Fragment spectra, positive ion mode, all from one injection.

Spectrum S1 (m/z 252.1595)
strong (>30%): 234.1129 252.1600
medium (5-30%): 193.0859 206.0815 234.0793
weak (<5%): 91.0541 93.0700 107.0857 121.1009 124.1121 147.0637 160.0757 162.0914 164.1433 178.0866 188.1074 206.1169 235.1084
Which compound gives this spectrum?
Ion formula probably C14H22NO3+. RT = 2.6 min

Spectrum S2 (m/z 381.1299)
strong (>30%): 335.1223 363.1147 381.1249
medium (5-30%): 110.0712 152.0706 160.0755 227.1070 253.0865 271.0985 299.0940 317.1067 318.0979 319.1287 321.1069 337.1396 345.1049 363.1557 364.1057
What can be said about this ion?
Precursor loses CO2 to 337.1396. Fragments with one fitting formula: 160.0755 C10H10NO+, 152.0706 C8H10NO2+, 110.0712 C5H8N3+. Possible markers: 110.0712 (histidine immonium). RT = 2.7 min

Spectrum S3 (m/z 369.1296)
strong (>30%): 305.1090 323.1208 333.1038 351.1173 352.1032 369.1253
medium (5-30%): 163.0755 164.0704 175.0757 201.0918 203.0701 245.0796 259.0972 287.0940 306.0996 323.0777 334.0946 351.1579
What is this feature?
Precursor loses NH3 to 352.1032. RT = 2.6 min

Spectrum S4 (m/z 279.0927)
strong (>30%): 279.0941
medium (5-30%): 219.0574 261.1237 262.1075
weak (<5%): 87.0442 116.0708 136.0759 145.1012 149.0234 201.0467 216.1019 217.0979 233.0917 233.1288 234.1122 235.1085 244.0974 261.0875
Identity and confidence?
Ion formula probably C18H16OP+. RT = 2.7 min

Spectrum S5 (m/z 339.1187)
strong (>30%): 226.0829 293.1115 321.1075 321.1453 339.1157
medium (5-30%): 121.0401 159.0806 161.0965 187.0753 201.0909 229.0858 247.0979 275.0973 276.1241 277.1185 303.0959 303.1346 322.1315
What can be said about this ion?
Composition C15H19N2O7+; not identified further. This scan alone may not settle the call. RT = 2.9 min

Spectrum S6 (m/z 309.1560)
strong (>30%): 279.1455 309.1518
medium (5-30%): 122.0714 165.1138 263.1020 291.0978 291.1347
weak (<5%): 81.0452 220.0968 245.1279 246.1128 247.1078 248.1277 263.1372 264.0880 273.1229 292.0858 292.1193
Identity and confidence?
Precursor loses CH2O to 279.1455. Fragments with one fitting formula: 165.1138 C8H13N4+, 122.0714 C6H8N3+, 81.0452 C4H5N2+. RT = 2.7 min

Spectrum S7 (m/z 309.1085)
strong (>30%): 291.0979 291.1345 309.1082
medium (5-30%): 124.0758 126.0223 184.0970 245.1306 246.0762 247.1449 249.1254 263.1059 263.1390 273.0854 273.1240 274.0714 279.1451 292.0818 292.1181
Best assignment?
Ion formula probably C14H17N2O6+. Another ion of the same compound would help confirm this. RT = 2.8 min

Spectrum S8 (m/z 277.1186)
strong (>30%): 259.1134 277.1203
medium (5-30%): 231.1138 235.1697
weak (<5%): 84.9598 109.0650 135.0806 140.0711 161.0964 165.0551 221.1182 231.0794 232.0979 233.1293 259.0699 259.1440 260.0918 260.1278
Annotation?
Likely formula C14H16N2O4 ([M+H]+, ion C14H17N2O4+). RT = 2.6 min

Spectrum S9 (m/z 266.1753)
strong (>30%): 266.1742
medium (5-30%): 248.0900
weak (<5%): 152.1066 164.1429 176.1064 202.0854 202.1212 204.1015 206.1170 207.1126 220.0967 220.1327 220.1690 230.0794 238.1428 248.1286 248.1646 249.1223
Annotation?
Likely formula C15H23NO3 ([M+H]+, ion C15H24NO3+). RT = 2.7 min

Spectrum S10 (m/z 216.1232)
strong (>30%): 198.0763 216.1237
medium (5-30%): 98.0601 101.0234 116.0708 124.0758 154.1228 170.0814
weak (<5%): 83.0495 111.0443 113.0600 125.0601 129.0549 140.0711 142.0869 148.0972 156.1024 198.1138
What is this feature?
Likely formula C10H17NO4 ([M+H]+, ion C10H18NO4+). RT = 2.7 min

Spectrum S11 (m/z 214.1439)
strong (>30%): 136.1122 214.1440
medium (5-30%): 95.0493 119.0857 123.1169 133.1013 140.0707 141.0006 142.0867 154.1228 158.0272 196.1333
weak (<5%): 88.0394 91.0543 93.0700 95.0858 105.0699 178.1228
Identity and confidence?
Likely formula C11H19NO3 ([M+H]+, ion C11H20NO3+). RT = 2.7 min.
Annotated peaks: 88.0394 C3H6NO2+ (loss of C8H14O); 91.0543 C7H7+ (loss of C4H13NO3); 93.0700 C7H9+ (loss of C4H11NO3); 95.0493 C6H7O+ (loss of C5H13NO2); 95.0858 C7H11+ (loss of C4H9NO3); 105.0699 C8H9+ (loss of C3H11NO3); 119.0857 C9H11+ (loss of C2H9NO3); 123.1169 C9H15+ (loss of C2H5NO3); 133.1013 C10H13+ (loss of CH7NO3); 136.1122 C9H14N+ (loss of C2H6O3); 140.0707 C7H10NO2+ (loss of C4H10O); 142.0867 C7H12NO2+ (loss of C4H8O); 154.1228 C9H16NO+ (loss of C2H4O2); 178.1228 C11H16NO+ (loss of 2 H2O); 196.1333 C11H18NO2+ (loss of H2O); 214.1440 C11H20NO3+ (precursor)

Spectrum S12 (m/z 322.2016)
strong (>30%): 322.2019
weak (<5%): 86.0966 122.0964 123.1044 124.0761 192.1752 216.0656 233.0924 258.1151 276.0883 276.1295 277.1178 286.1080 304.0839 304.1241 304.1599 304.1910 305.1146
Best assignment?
Likely formula C18H27NO4 ([M+H]+, ion C18H28NO4+). RT = 2.8 min

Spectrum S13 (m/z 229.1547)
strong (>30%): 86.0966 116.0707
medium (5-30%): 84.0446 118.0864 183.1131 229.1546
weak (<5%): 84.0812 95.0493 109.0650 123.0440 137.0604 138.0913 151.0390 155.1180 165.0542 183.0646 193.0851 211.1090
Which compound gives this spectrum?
Likely formula C11H20N2O3 ([M+H]+, ion C11H21N2O3+). RT = 2.9 min.
Annotated peaks: 84.0446 C4H6NO+ (loss of C7H15NO2); 86.0966 C5H12N+ (loss of C6H9NO3); 116.0707 C5H10NO2+ (loss of C6H11NO); 118.0864 C5H12NO2+ (loss of C6H9NO); 183.1131 C9H15N2O2+ (loss of C2H6O); 229.1546 C11H21N2O3+ (precursor)

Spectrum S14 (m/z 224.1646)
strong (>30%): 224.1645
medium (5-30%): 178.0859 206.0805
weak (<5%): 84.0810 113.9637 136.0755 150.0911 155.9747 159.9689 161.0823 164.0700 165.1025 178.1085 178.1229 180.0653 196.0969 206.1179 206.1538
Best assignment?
Ion formula probably C13H22NO2+. RT = 2.6 min

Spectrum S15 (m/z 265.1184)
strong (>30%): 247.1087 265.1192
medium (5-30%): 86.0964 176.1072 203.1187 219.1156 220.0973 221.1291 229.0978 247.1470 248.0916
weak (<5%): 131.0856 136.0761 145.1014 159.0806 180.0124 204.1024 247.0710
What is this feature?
Ion formula probably C13H17N2O4+. RT = 2.8 min.
Annotated peaks: 86.0964 C5H12N+ (loss of C8H5NO4); 131.0856 C10H11+ (loss of C3H6N2O4); 136.0761 C8H10NO+ (loss of C5H7NO3); 145.1014 C11H13+ (loss of C2H4N2O4); 159.0806 C11H11O+ (loss of C2H6N2O3); 176.1072 C11H14NO+ (loss of C2H3NO3); 203.1187 C12H15N2O+ (loss of CH2O3); 204.1024 C12H14NO2+ (loss of CH3NO2); 220.0973 C12H14NO3+ (loss of CH3NO); 221.1291 C12H17N2O2+ (loss of CO2); 229.0978 C13H13N2O2+ (loss of 2 H2O); 247.1087 C13H15N2O3+ (loss of H2O); 248.0916 C13H14NO4+ (loss of NH3); 265.1192 C13H17N2O4+ (precursor)

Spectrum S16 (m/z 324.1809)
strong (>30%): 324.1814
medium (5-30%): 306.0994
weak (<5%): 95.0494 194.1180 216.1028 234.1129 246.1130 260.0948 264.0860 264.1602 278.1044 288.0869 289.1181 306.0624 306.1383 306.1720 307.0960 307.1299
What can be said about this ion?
Ion formula probably C17H26NO5+. This scan alone may not settle the call. RT = 2.5 min

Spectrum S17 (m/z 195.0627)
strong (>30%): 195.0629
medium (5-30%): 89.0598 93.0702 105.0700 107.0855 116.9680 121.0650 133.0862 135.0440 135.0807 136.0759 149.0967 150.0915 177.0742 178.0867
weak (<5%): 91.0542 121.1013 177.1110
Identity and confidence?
Ion formula probably C8H12NaO4+. This scan alone may not settle the call. RT = 2.9 min

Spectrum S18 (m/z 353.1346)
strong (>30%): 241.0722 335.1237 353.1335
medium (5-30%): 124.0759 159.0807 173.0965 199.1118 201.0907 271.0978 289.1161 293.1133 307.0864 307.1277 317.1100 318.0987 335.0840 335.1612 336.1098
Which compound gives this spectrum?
Ion formula probably C16H21N2O7+. RT = 2.9 min.
Annotated peaks: 124.0759 C7H10NO+; 159.0807 C11H11O+ (loss of C5H10N2O6); 173.0965 C12H13O+ (loss of C4H8N2O6); 199.1118 C14H15O+ (loss of C2H6N2O6); 201.0907 C13H13O2+ (loss of C3H8N2O5); 289.1161 C12H19NO7+•; 293.1133 C14H17N2O5+ (loss of C2H4O2); 335.1237 C16H19N2O6+ (loss of H2O); 353.1335 C16H21N2O7+ (precursor)

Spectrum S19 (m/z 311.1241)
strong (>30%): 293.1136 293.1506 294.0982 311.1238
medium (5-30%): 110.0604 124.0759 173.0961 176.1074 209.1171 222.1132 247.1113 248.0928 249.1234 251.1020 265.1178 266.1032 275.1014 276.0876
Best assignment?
Likely formula C14H18N2O6 ([M+H]+, ion C14H19N2O6+). RT = 2.7 min.
Annotated peaks: 110.0604 C6H8NO+; 124.0759 C7H10NO+ (loss of C7H9NO5); 173.0961 C12H13O+ (loss of C2H6N2O5); 176.1074 C11H14NO+ (loss of C3H5NO5); 209.1171 C12H17O3+ (loss of C2H2N2O3); 222.1132 C12H16NO3+ (loss of C2H3NO3); 248.0928 C13H14NO4+ (loss of CH5NO2); 249.1234 C13H17N2O3+ (loss of CH2O3); 265.1178 C13H17N2O4+ (loss of CH2O2); 266.1032 C13H16NO5+ (loss of CH3NO); 276.0876 C14H14NO5+ (loss of H2O + NH3); 293.1136 C14H17N2O5+ (loss of H2O); 294.0982 C14H16NO6+ (loss of NH3); 311.1238 C14H19N2O6+ (precursor)

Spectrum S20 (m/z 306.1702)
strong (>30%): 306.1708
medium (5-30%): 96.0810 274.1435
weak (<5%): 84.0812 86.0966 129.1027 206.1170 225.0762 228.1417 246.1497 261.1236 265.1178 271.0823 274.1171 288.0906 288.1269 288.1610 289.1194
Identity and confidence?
Likely formula C17H23NO4 ([M+H]+, ion C17H24NO4+). RT = 2.8 min

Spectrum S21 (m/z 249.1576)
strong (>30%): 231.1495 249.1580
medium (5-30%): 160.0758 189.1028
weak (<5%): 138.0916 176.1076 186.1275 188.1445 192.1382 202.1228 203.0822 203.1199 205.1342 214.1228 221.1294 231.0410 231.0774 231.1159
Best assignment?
Composition C12H22N2NaO2+; not identified further. Another ion of the same compound would help confirm this. RT = 2.9 min

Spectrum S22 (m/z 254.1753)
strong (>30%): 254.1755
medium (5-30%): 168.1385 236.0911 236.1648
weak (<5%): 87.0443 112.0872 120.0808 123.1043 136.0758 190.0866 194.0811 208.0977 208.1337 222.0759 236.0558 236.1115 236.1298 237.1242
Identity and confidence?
Ion formula probably C14H24NO3+. RT = 2.6 min.
Annotated peaks: 87.0443 C4H7O2+ (loss of C10H17NO); 120.0808 C8H10N+ (loss of C6H14O3); 136.0758 C8H10NO+ (loss of C6H14O2); 168.1385 C10H18NO+ (loss of C4H6O2); 208.1337 C12H18NO2+ (loss of C2H6O); 236.1648 C14H22NO2+ (loss of H2O); 254.1755 C14H24NO3+ (precursor)

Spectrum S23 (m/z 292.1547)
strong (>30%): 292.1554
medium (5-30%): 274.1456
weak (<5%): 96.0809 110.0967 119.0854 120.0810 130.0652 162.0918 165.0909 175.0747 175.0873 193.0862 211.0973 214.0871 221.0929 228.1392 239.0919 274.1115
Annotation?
Likely formula C16H21NO4 ([M+H]+, ion C16H22NO4+). RT = 2.6 min.
Annotated peaks: 96.0809 C6H10N+ (loss of C10H12O4); 110.0967 C7H12N+ (loss of C9H10O4); 119.0854 C9H11+ (loss of C7H11NO4); 120.0810 C8H10N+ (loss of C8H12O4); 130.0652 C9H8N+ (loss of C7H14O4); 162.0918 C10H12NO+ (loss of C6H10O3); 165.0909 C10H13O2+ (loss of C6H9NO2); 175.0747 C11H11O2+ (loss of C5H11NO2); 193.0862 C11H13O3+ (loss of C5H9NO); 211.0973 C11H15O4+ (loss of C5H7N); 214.0871 C13H12NO2+ (loss of C3H10O2); 228.1392 C15H18NO+ (loss of CH2O2 + H2O); 292.1554 C16H22NO4+ (precursor)
Candidates for C16H21NO4 [M+H]+, with the chance of each: 15% O=C1CC2CC3C(=O)C4(O)N5CCCC13C4(C2)C(O)CC5; 6% O=C1C=C2C(O)(CCCN3CCC4=CCC(O)CC423)CO1; 79% not listed

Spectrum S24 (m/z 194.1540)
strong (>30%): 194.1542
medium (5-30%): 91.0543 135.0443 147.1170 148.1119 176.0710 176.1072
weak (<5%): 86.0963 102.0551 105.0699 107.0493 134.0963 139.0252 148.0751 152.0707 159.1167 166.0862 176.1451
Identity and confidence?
Likely formula C12H19NO ([M+H]+, ion C12H20NO+). RT = 2.5 min.
Annotated peaks: 91.0543 C7H7+ (loss of C5H13NO); 105.0699 C8H9+ (loss of C4H11NO); 107.0493 C7H7O+ (loss of C5H13N); 134.0963 C9H12N+ (loss of C3H8O); 147.1170 C11H15+ (loss of CH5NO); 148.1119 C10H14N+ (loss of C2H6O); 159.1167 C12H15+ (loss of H2O + NH3); 194.1542 C12H20NO+ (precursor)

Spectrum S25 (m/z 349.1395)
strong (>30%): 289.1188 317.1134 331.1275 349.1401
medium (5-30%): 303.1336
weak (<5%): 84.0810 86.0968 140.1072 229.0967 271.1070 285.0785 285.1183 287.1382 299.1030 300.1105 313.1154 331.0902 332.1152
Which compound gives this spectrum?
Likely formula C17H20N2O6 ([M+H]+, ion C17H21N2O6+). RT = 2.9 min.
Annotated peaks: 140.1072 C8H14NO+; 229.0967 C13H13N2O2+ (loss of C4H8O4); 289.1188 C15H17N2O4+ (loss of C2H4O2); 299.1030 C16H15N2O4+ (loss of CH6O2); 303.1336 C16H19N2O4+ (loss of CH2O2); 317.1134 C16H17N2O5+ (loss of CH4O); 349.1401 C17H21N2O6+ (precursor)

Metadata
Source given for the study: environmental samples
MS platform: Q Exactive
Sample: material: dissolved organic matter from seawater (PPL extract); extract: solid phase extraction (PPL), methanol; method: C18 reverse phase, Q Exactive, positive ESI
Study: Lab ETNP 2017 and 2018
MassIVE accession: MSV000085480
